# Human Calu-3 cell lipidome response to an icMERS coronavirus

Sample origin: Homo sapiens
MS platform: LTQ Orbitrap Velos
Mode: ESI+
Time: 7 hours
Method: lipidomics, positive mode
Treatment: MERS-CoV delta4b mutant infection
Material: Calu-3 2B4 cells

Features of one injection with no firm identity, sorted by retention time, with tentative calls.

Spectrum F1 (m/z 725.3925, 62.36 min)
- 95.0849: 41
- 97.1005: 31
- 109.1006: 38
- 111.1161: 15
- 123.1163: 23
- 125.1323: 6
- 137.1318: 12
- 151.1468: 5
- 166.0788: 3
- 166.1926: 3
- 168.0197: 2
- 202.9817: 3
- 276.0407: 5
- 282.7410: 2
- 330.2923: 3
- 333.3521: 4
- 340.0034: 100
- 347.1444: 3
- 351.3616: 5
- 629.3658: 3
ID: Fragments with one fitting formula: 137.1318 C10H17+, 125.1323 C9H17+, 123.1163 C9H15+, 111.1161 C8H15+, 109.1006 C8H13+, 97.1005 C7H13+, 95.0849 C7H11+. Formula: undetermined. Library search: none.

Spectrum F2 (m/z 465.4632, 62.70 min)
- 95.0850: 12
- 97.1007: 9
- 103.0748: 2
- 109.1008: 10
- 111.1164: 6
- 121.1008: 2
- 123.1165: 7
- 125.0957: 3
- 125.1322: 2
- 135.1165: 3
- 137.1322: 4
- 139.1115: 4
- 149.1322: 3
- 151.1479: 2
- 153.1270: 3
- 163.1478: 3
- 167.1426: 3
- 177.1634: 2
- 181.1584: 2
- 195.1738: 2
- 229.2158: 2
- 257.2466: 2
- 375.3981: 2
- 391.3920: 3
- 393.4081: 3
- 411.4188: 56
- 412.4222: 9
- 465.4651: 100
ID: Tentative composition C31H61O2+. Another ion of the same compound would help confirm this.
Peaks: 95.0850 C7H11+; 97.1007 C7H13+; 103.0748 C5H11O2+; 109.1008 C8H13+; 111.1164 C8H15+; 123.1165 C9H15+; 125.0957 C8H13O+; 125.1322 C9H17+; 135.1165 C10H15+; 137.1322 C10H17+; 139.1115 C9H15O+; 149.1322 C11H17+; 153.1270 C10H17O+; 163.1478 C12H19+; 167.1426 C11H19O+; 391.3920 C27H51O+; 393.4081 C27H53O+; 411.4188 C27H55O2+; 465.4651 C31H61O2+ (precursor)

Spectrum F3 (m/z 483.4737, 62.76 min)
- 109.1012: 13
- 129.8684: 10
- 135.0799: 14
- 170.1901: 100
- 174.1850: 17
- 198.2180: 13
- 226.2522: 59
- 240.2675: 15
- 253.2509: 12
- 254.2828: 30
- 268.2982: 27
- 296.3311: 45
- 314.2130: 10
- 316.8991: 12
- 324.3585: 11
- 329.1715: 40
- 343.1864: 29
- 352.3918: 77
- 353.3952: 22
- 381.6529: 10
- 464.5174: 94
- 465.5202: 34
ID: Tentative composition C31H63O3+. A better scan would help confirm this.

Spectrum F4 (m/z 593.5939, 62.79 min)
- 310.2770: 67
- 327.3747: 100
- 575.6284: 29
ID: Tentative composition C38H77N2O2+. A better scan would help confirm this.

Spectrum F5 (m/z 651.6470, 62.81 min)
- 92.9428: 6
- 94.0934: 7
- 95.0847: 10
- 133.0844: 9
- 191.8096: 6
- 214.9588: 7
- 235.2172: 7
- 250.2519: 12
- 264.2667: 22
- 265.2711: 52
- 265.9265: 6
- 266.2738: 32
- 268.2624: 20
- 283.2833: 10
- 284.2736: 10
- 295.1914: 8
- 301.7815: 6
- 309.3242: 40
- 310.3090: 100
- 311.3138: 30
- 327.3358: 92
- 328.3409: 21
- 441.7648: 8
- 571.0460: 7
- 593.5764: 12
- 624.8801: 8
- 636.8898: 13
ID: Reads as inorganic or metal-containing ion. A better scan would help confirm this.

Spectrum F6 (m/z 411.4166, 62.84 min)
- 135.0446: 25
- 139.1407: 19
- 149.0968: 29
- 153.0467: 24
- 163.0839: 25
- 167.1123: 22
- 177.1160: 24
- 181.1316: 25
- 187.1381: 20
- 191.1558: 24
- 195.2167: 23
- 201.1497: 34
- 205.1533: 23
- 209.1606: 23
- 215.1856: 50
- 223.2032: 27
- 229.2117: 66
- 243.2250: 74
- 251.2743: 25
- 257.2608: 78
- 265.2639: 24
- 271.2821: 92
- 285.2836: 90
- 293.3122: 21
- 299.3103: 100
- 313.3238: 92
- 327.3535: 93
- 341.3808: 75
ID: Tentative composition C27H55O2+. A better scan would help confirm this. Much of the strong signal is not assigned to this ion.

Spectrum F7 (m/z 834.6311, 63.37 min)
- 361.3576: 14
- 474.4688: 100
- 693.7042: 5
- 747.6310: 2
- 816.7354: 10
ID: Composition C49H89NO7P+; not identified further. A better scan would help confirm this.

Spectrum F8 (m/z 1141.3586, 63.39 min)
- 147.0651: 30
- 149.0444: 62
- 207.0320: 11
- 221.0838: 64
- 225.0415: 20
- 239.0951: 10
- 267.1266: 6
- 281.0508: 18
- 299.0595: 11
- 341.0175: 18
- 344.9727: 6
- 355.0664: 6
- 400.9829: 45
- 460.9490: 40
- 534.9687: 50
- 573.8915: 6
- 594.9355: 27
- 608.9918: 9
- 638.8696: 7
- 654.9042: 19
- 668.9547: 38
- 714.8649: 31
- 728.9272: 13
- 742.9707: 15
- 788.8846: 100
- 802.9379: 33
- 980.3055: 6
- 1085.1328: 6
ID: Fragments with one fitting formula: 149.0444 C5H9O5+, 147.0651 C6H11O4+. Formula: undetermined. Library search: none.
